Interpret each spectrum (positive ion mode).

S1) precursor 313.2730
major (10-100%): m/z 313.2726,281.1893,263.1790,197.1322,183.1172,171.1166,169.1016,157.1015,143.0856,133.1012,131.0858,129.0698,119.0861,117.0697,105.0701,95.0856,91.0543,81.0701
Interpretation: Ion formula probably C19H37O3+. This scan alone may not settle the call. Retention time: 10.6 min.

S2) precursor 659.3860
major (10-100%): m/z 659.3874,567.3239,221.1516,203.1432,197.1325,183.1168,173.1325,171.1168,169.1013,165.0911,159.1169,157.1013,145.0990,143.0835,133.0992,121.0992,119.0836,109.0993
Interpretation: Fragments with one fitting formula: 173.1325 C13H17+, 171.1168 C13H15+, 169.1013 C13H13+, 159.1169 C12H15+, 157.1013 C12H13+. Retention time: 10.6 min.

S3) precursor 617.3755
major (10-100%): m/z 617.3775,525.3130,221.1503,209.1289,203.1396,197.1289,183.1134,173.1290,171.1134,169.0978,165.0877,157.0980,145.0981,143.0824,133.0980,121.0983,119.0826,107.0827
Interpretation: Fragments with one fitting formula: 173.1290 C8H17N2O2+, 171.1134 C8H15N2O2+, 169.0978 C8H13N2O2+. Retention time: 10.6 min.

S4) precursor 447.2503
major (10-100%): m/z 447.2509 [C22H40O7P+ precursor],311.2573 [C19H35O3+ (loss of C3H5O4P)],303.1615,237.2212 [C16H29O+],211.0366 [C6H12O6P+],193.0260 [C6H10O5P+],155.0104 [C3H8O5P+],136.9998 [C3H6O4P+],121.1011 [C9H13+],98.9842 [H4O4P+],97.1013 [C7H13+],95.0854 [C7H11+],83.0857 [C6H11+],81.0700 [C6H9+]
minor (0-10%): m/z 135.1169 [C10H15+],111.1167 [C8H15+],107.0858 [C8H11+],93.0699 [C7H9+]
Interpretation: Ion formula probably C22H40O7P+. Retention time: 10.7 min.

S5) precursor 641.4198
major (10-100%): m/z 641.4211 [C42H57O5+ precursor],549.3572 [C35H49O5+ (loss of C7H8)],221.1539 [C14H21O2+],215.1432 [C15H19O+],203.1431 [C14H19O+],183.1168 [C14H15+],171.1168 [C13H15+],165.0910 [C10H13O2+],159.1169 [C12H15+],157.1012 [C12H13+],149.0962 [C10H13O+],145.1012 [C11H13+],143.0856 [C11H11+],133.1011 [C10H13+],121.1012 [C9H13+],119.0855 [C9H11+],107.0855 [C8H11+],105.0698 [C8H9+]
Interpretation: Composition C42H57O5+; not identified further. Retention time: 10.7 min.
Ranked candidates for C42H58O6 [M+H-H2O]+: 23% Fucoxanthin, CC(=O)OC1CC(C)(C)C(=C=CC(C)=CC=CC(C)=CC=CC=C(C)C=CC=C(C)C(=O)CC23OC2(C)CC(O)CC3(C)C)C(C)(O)C1; 77% other

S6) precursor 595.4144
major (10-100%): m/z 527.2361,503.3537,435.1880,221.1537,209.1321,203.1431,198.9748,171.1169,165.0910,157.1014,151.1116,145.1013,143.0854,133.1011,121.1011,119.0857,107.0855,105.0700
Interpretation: Ranked ion formulas (unconfirmed): C41H55O3+, score 0.61. Top candidate: [M+H]+ of C41H54O3. If C41H55O3+: fragments: 503.3537 C34H47O3+, 221.1537 C14H21O2+, 209.1321 C16H17+, 203.1431 C14H19O+, 171.1169 C13H15+, 165.0910 C10H13O2+, 157.1014 C12H13+, 151.1116 C10H15O+, 145.1013 C11H13+, 143.0854 C11H11+, 133.1011 C10H13+, 121.1011 C9H13+, 119.0857 C9H11+, 107.0855 C8H11+, 105.0700 C8H9+. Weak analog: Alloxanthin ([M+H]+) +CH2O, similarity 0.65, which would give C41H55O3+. Retention time: 10.7 min.

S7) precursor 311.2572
major (10-100%): m/z 311.2575 [C19H35O3+ precursor],97.1012 [C7H13+],83.0857 [C6H11+]
minor (0-10%): m/z 302.9770,270.0996,246.9510,149.1323 [C11H17+ (loss of C8H18O3)],135.1169 [C10H15+ (loss of C9H20O3)],121.1014 [C9H13+ (loss of C10H22O3)],111.1169 [C8H15+],109.1009 [C8H13+],107.0855 [C8H11+],97.0647 [C6H9O+],95.0855 [C7H11+],93.0698 [C7H9+],85.1013 [C6H13+],81.0700 [C6H9+],79.0543 [C6H7+]
Interpretation: A weak lead: MG 16:1, C19H36O4, [M+H-H2O]+. Retention time: 10.7 min.

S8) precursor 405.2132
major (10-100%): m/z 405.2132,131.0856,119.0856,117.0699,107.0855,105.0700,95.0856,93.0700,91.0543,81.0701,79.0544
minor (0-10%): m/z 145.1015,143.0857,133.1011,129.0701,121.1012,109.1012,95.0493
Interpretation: Fragments with one fitting formula: 145.1015 C11H13+, 143.0857 C11H11+, 133.1011 C10H13+, 131.0856 C10H11+, 129.0701 C10H9+, 121.1012 C9H13+, 119.0856 C9H11+, 117.0699 C9H9+, 109.1012 C8H13+, 107.0855 C8H11+, 105.0700 C8H9+, 95.0856 C7H11+, 95.0493 C6H7O+, 93.0700 C7H9+, 91.0543 C7H7+, 81.0701 C6H9+, 79.0544 C6H7+. Ranked ion formulas (unconfirmed): C19H33O9+, score 0.21. Retention time: 10.7 min.

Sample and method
Source given for the study: environmental samples
Instrument: Q Exactive
Sample: extract: PPL solid-phase extraction, methanol elution; latitude and longitude as deposited: 34.85 N, 121.57 W; material: seawater dissolved organic matter; method: C18 reverse phase, positive ESI, Q Exactive
Project: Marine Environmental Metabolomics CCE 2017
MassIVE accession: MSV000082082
